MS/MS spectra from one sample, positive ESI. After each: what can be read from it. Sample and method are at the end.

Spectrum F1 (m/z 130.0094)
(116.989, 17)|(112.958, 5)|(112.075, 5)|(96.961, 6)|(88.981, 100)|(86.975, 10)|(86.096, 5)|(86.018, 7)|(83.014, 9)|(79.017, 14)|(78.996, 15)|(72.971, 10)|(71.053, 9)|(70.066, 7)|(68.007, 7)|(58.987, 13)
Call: Unknown. Retention 0.4 min.

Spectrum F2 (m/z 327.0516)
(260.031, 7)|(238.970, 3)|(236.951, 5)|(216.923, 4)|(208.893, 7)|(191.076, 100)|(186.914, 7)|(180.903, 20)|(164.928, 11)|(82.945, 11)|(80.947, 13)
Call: Likely inorganic or metal-containing ion. A better scan would help confirm this. Retention 1.1 min.

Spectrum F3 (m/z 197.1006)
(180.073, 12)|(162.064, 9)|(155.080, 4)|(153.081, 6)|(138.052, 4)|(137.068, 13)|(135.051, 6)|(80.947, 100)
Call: Composition C6H14N4NaO2+; not identified further. A better scan would help confirm this. Some main peaks are unassigned, so the spectrum may be mixed. Retention 1.2 min.

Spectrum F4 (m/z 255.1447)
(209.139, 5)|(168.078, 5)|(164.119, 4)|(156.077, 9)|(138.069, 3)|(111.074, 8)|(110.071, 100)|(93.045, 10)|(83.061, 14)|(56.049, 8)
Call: [M+H]+ of C11H18N4O3; probably histidyl-dl-valine, CC(C)C(NC(=O)C(N)Cc1cnc[nH]1)C(=O)O or a near isomer. Retention 1.3 min.
Peak assignments: m/z 56.049 C3H6N+ (C8H13N3O3 lost); m/z 83.061 C4H7N2+ (C7H12N2O3 lost); m/z 93.045 C5H5N2+ (C6H14N2O3 lost); m/z 110.071 C5H8N3+ (C6H11NO3 lost); m/z 156.077 C6H10N3O2+ (C5H9NO lost)
Chance of each structure for C11H18N4O3 [M+H]+: histidyl-dl-valine, CC(C)C(NC(=O)C(N)Cc1cnc[nH]1)C(=O)O 0.27; valylhistidine, CC(C)C(N)C(=O)NC(Cc1cnc[nH]1)C(=O)O 0.04; not listed 0.69

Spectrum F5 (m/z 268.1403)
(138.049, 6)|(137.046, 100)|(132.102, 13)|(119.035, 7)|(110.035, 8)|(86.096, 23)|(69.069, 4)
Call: Tentative formulas, best first: C11H18N5O3+, score 0.80. The first would be C11H17N5O3 as [M+H]+. Assuming C11H18N5O3+: main product ions: 137.046 C5H5N4O+, 132.102 C6H14NO2+, 119.035 C5H3N4+, 110.035 C4H4N3O+, 86.096 C5H12N+. Retention 1.9 min.

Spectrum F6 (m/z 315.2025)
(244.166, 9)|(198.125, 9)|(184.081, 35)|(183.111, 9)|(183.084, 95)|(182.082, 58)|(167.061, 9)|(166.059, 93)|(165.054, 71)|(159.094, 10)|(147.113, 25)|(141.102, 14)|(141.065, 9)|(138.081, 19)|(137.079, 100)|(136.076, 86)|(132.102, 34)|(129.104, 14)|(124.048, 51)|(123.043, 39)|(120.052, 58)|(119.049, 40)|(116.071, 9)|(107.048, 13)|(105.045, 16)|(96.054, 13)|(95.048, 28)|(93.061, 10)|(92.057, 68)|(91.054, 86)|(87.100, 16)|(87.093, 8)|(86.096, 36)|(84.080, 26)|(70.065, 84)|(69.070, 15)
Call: Fragments with one fitting formula: 147.113 C6H15N2O2+, 141.102 C7H13N2O+, 141.065 C6H9N2O2+, 136.076 C8H10NO+, 116.071 C5H10NO2+, 105.045 C6H5N2+, 91.054 C7H7+, 70.065 C4H8N+, 69.070 C5H9+. Retention 1.9 min.

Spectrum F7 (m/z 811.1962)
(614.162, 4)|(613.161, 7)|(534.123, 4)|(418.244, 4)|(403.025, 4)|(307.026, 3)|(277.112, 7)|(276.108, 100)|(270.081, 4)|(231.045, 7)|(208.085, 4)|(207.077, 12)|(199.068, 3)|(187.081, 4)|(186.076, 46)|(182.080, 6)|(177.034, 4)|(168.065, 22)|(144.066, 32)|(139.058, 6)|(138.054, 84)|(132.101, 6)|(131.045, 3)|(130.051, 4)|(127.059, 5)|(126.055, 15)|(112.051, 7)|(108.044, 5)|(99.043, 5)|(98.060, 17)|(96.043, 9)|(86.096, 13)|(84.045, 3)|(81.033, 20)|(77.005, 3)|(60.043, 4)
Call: Fragments with one fitting formula: 144.066 C6H10NO3+, 126.055 C6H8NO2+, 112.051 C4H6N3O+, 98.060 C5H8NO+, 86.096 C5H12N+, 81.033 C5H5O+. Retention 2.0 min.

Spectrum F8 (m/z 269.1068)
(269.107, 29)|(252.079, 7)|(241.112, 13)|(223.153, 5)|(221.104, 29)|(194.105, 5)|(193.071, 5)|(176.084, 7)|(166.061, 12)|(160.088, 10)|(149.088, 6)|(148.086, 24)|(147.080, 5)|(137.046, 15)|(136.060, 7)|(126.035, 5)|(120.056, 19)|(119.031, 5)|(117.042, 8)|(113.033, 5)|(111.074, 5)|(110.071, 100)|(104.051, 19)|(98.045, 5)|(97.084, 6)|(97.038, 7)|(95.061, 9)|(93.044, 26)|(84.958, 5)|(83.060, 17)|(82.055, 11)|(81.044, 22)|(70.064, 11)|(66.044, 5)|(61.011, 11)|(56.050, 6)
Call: Best ion formula, uncertain: C11H17N4O2S+. A better scan would help confirm this. Retention 2.2 min.
Peak assignments: m/z 56.050 C3H6N+; m/z 61.011 C2H5S+; m/z 70.064 C4H8N+ (C7H9N3O2S lost); m/z 83.060 C4H7N2+ (C7H10N2O2S lost); m/z 93.044 C5H5N2+ (C6H12N2O2S lost); m/z 95.061 C5H7N2+ (C6H10N2O2S lost); m/z 110.071 C5H8N3+ (C6H9NO2S lost); m/z 120.056 C6H6N3+ (C5H11NO2S lost); m/z 137.046 C5H5N4O+ (C6H12OS lost); m/z 160.088 C9H10N3+ (C2H7NO2S lost); m/z 166.061 C7H8N3O2+ (C4H9NS lost); m/z 221.104 C10H13N4O2+ (CH4S lost); m/z 241.112 C10H17N4OS+ (CO lost); m/z 269.107 C11H17N4O2S+ precursor

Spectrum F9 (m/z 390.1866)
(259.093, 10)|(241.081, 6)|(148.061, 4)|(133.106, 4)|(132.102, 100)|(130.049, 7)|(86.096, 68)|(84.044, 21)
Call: Tentatively Glu-Glu-Ile, CCC(C)C(NC(=O)C(CCC(=O)O)NC(=O)C(N)CCC(=O)O)C(=O)O or a related isomer (C16H27N3O8, [M+H]+). Retention 2.3 min.
Peak assignments: m/z 84.044 C4H6NO+; m/z 86.096 C5H12N+; m/z 130.049 C5H8NO3+; m/z 132.102 C6H14NO2+; m/z 148.061 C5H10NO4+; m/z 241.081 C10H13N2O5+ (C6H15NO3 lost); m/z 259.093 C10H15N2O6+ (C6H13NO2 lost)
Chance of each structure for C16H27N3O8 [M+H]+: Glu-Glu-Ile, CCC(C)C(NC(=O)C(CCC(=O)O)NC(=O)C(N)CCC(=O)O)C(=O)O 0.30; Glu-Glu-Leu, CC(C)CC(NC(=O)C(CCC(=O)O)NC(=O)C(N)CCC(=O)O)C(=O)O 0.10; Glu-Ile-Glu, CCC(C)C(NC(=O)C(N)CCC(=O)O)C(=O)NC(CCC(=O)O)C(=O)O 0.03; not listed 0.57

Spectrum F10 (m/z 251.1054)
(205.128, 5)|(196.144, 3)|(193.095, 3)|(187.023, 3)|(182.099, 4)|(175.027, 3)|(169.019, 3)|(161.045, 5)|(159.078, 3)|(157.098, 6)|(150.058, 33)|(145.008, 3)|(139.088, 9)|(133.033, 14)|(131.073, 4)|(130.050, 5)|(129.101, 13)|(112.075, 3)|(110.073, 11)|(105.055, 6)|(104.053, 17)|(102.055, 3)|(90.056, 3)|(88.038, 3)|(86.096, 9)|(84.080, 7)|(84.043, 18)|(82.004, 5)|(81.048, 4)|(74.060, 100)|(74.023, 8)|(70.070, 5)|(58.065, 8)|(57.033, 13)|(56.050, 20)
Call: [M+H]+ of C9H18N2O4S; probably Thr-Met, CSCCC(NC(=O)C(N)C(C)O)C(=O)O or a near isomer. Retention 2.3 min.
Peak assignments: m/z 56.050 C3H6N+ (C6H13NO4S lost); m/z 57.033 C3H5O+ (C6H14N2O3S lost); m/z 58.065 C3H8N+ (C6H11NO4S lost); m/z 74.023 C2H4NO2+ (C7H15NO2S lost); m/z 74.060 C3H8NO+ (C6H11NO3S lost); m/z 84.080 C5H10N+ (C4H9NO4S lost); m/z 86.096 C5H12N+ (C4H7NO4S lost); m/z 104.053 C4H10NS+ (C5H9NO4 lost); m/z 130.050 C5H8NO3+ (C4H11NOS lost); m/z 133.033 C5H9O2S+ (C4H10N2O2 lost); m/z 139.088 C7H11N2O+ (C2H8O3S lost); m/z 150.058 C5H12NO2S+ (C4H7NO2 lost); m/z 157.098 C7H13N2O2+ (C2H6O2S lost)
Chance of each structure for C9H18N2O4S [M+H]+: Thr-Met, CSCCC(NC(=O)C(N)C(C)O)C(=O)O 0.76; not listed 0.24

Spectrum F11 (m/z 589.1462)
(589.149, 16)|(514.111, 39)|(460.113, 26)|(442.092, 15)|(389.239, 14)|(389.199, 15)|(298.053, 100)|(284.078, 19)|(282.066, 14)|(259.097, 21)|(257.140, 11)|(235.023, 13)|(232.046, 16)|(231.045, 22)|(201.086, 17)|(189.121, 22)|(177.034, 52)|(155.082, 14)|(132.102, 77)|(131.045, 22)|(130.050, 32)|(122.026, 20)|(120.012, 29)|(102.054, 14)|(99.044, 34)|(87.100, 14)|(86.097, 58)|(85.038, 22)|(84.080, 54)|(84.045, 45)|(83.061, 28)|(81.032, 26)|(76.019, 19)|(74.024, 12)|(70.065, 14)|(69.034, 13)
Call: Fragments with one fitting formula: 155.082 C7H11N2O2+, 132.102 C6H14NO2+, 130.050 C5H8NO3+, 99.044 C5H7O2+, 86.097 C5H12N+, 84.080 C5H10N+, 84.045 C4H6NO+, 83.061 C4H7N2+, 70.065 C4H8N+, 69.034 C4H5O+. Retention 2.4 min.

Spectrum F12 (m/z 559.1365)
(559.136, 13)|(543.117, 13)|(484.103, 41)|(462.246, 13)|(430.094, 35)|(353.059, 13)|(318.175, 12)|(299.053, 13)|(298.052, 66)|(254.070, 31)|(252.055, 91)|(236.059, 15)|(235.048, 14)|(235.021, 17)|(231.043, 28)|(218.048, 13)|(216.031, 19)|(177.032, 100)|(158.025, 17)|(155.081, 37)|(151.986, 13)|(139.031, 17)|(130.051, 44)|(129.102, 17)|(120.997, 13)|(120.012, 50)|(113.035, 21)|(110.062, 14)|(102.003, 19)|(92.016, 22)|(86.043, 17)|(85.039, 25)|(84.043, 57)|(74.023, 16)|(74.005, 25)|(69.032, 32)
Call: Mass differences fit C5H7NO3 to 430.094. Fragments with one fitting formula: 129.102 C6H13N2O+, 85.039 C3H5N2O+, 74.023 C2H4NO2+. Retention 3.2 min.

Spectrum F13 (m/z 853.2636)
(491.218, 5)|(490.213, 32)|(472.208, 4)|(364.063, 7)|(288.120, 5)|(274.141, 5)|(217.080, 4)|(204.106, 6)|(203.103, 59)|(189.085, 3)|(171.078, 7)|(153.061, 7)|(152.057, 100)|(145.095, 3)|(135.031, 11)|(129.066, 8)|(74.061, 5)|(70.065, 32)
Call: Fragments with one fitting formula: 129.066 C5H9N2O2+, 70.065 C4H8N+. Retention 3.3 min.

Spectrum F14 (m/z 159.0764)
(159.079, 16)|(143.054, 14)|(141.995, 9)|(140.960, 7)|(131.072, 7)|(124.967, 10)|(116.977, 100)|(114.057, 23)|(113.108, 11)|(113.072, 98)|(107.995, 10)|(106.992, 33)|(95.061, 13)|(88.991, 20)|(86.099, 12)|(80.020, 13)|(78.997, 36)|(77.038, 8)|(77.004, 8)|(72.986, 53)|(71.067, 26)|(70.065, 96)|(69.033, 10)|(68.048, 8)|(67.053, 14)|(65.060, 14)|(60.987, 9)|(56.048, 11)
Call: Ion C6H11N2O3+, likely [M+H]+ of C6H10N2O3; structure open. Some main peaks are unassigned, so the spectrum may be mixed. Retention 3.6 min.

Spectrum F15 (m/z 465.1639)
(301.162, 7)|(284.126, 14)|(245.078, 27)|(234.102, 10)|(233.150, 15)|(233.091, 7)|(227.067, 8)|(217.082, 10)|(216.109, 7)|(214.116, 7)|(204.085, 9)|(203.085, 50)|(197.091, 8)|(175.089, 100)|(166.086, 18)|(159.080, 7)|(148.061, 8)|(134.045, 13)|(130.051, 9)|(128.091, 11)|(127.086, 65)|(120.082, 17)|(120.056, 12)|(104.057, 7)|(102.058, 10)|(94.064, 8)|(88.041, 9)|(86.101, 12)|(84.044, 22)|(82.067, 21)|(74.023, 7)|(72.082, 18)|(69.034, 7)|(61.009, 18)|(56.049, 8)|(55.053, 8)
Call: Ion C17H29N4O9S+, likely [M+H]+ of C17H28N4O9S; structure open. Retention 3.7 min.
Peak assignments: m/z 55.053 C4H7+; m/z 56.049 C3H6N+; m/z 69.034 C4H5O+; m/z 72.082 C4H10N+; m/z 84.044 C4H6NO+; m/z 94.064 C6H8N+; m/z 120.056 C6H6N3+; m/z 127.086 C6H11N2O+; m/z 134.045 C4H8NO4+; m/z 148.061 C5H10NO4+; m/z 159.080 C11H11O+; m/z 166.086 C9H12NO2+; m/z 197.091 C9H13N2O3+; m/z 217.082 C8H13N2O5+; m/z 227.067 C9H11N2O5+; m/z 233.091 C12H13N2O3+; m/z 233.150 C10H21N2O4+; m/z 234.102 C15H12N3+; m/z 245.078 C9H13N2O6+; m/z 301.162 C10H25N2O8+ (C7H4N2OS lost)
Chance of each structure for C17H28N4O9S [M+H]+: CSCCC(NC(=O)C(C)N)C(=O)NC(CCC(=O)O)C(=O)NC(CC(=O)O)C(=O)O (in silico) 0.17; not listed 0.83

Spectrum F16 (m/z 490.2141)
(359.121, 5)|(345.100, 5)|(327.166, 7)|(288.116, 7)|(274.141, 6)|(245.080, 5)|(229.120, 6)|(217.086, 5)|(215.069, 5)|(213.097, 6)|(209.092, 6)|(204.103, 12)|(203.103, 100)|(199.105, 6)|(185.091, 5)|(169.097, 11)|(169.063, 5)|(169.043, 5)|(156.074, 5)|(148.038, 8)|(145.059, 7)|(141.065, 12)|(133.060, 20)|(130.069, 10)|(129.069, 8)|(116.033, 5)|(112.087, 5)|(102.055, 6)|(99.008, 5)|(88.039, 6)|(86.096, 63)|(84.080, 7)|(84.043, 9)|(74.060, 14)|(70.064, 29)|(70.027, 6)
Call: Ion C19H32N5O10+, likely [M+H]+ of C19H31N5O10; structure open. Class: Polypeptides. A better scan would help confirm this. Retention 4.0 min.
Peak assignments: m/z 70.064 C4H8N+; m/z 74.060 C3H8NO+; m/z 86.096 C5H12N+; m/z 88.039 C3H6NO2+; m/z 99.008 C4H3O3+; m/z 102.055 C4H8NO2+; m/z 112.087 C5H10N3+; m/z 133.060 C4H9N2O3+; m/z 169.097 C8H13N2O2+; m/z 203.103 C8H15N2O4+; m/z 209.092 C10H13N2O3+; m/z 217.086 C13H13O3+; m/z 245.080 C14H13O4+; m/z 288.116 C6H18N5O8+

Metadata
Source: Pseudomonas aeruginosa
MS platform: timsTOF Pro
Time: grown to OD600 about 2
Method: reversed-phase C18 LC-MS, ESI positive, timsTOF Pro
Medium: LB medium
Material: bacterial cell pellet
Extract: methanol
Strain: isolate MHH16798
Data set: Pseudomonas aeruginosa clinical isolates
